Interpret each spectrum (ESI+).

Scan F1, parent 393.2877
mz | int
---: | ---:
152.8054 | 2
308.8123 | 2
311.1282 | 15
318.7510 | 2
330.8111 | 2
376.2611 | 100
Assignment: Ion formula probably C21H37N4O3+. (p = 0.74). Eluted at 218 s.
Peak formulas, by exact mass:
- 376.2611 C21H34N3O3+ (NH3 lost)

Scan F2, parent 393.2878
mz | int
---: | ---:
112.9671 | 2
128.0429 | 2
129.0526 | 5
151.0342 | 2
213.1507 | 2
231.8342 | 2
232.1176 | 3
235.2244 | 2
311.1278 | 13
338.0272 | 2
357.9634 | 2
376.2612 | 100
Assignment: Ion formula probably C21H37N4O3+. This scan alone may not settle the call. (p = 0.72). Eluted at 197 s.
Peak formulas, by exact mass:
- 376.2612 C21H34N3O3+ (NH3 lost)

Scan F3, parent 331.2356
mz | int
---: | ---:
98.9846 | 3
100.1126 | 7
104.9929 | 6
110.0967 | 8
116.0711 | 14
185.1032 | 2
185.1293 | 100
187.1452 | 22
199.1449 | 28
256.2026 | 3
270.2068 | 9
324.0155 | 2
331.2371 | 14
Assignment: By mass alone: 116.0711 C5H10NO2+, 110.0967 C7H12N+, 100.1126 C6H14N+. Ranked ion formulas (unconfirmed): C15H31N4O4+, score 0.17. Eluted at 167 s.

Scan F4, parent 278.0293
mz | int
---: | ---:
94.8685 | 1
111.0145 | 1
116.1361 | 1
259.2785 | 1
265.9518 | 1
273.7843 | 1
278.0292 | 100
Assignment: The ion is C11H13NNaO2S2+. This ion alone may not settle the call. Eluted at 209 s.

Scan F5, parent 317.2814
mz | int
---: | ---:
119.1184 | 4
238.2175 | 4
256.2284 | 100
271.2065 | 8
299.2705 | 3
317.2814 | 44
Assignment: C17H37N2O3+; most likely C17H36N2O3 as [M+H]+. No structure assigned. (p = 0.85). Eluted at 199 s.
Peak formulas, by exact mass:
- 238.2175 C15H28NO+ (C2H9NO2 lost)
- 256.2284 C15H30NO2+ (C2H7NO lost)
- 317.2814 C17H37N2O3+ (precursor)
Ranked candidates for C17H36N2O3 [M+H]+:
- 0.08 O=C(CCCCCCCCCCCO)NCCCNCCO (in silico)
- 0.07 CCCCCCCCCC(O)CC(=O)NCCCNCCO (in silico)
- 0.85 none of these

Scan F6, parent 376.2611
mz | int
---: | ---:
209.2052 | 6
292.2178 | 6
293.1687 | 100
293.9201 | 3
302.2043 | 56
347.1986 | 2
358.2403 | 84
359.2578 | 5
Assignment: Ion formula probably C21H34N3O3+. This scan alone may not settle the call. Some main peaks are unassigned, so the spectrum may be mixed. Eluted at 223 s.

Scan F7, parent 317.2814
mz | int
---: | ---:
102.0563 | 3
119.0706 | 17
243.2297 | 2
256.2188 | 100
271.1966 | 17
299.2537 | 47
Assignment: The ion is C17H37N2O3+. This scan alone may not settle the call. Some main peaks are unassigned, so the spectrum may be mixed. Eluted at 199 s.

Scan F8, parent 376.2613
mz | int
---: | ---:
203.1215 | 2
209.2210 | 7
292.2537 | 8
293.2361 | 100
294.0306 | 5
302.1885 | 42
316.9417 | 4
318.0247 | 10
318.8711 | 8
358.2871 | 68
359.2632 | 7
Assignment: Ion formula probably C21H34N3O3+. This ion alone may not settle the call. (p = 0.63). Eluted at 213 s.
Peak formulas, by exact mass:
- 293.2361 C18H31NO2+•

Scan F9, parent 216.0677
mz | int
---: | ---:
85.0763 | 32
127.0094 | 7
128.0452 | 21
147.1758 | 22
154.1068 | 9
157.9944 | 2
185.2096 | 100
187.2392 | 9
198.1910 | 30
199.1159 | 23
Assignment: Ion formula probably C7H15NNaO3S+. This scan alone may not settle the call. Some main peaks are unassigned, so the spectrum may be mixed. Eluted at 171 s.

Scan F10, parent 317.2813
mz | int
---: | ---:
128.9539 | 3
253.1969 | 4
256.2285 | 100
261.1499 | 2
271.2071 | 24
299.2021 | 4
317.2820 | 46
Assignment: Ion formula probably C17H37N2O3+. This ion alone may not settle the call. (p = 0.65). Eluted at 183 s.
Peak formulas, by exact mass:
- 256.2285 C15H30NO2+ (C2H7NO lost)
- 317.2820 C17H37N2O3+ (precursor)

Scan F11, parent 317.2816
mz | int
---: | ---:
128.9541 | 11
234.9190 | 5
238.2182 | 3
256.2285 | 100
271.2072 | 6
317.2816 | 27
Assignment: Ranked ion formulas (unconfirmed): C17H37N2O3+, score 0.23. Eluted at 169 s.

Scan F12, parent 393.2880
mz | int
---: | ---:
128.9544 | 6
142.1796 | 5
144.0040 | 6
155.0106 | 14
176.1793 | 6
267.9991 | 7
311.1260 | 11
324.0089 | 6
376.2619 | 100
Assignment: Ion formula probably C21H37N4O3+. This scan alone may not settle the call. (p = 0.67). Eluted at 189 s.
Peak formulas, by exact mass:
- 376.2619 C21H34N3O3+ (NH3 lost)

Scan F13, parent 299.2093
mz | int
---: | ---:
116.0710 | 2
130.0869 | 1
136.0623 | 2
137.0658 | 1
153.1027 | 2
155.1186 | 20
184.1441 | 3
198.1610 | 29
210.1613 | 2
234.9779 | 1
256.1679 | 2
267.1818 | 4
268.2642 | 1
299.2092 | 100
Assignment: By mass alone: 155.1186 C8H15N2O+, 153.1027 C8H13N2O+, 116.0710 C5H10NO2+. Ranked ion formulas (unconfirmed): C14H27N4O3+, score 0.14. Eluted at 158 s.

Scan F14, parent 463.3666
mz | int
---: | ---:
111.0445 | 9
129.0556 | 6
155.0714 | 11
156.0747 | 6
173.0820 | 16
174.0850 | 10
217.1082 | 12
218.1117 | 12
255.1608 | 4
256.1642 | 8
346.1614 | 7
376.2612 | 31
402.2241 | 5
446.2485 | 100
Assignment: By mass alone: 155.0714 C8H11O3+, 129.0556 C6H9O3+, 111.0445 C6H7O2+. Eluted at 214 s.

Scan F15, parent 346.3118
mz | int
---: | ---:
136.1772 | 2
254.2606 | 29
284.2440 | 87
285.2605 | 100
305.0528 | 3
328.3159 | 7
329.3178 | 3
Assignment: Ion formula probably C23H40NO+. This scan alone may not settle the call. Eluted at 221 s.

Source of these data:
Organism: Homo sapiens
Instrument: LTQ Orbitrap Velos
Study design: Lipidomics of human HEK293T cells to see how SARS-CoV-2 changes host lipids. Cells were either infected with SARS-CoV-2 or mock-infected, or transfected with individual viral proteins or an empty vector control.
Material: cells
Time: 48 h
Strain: HEK293T
Title: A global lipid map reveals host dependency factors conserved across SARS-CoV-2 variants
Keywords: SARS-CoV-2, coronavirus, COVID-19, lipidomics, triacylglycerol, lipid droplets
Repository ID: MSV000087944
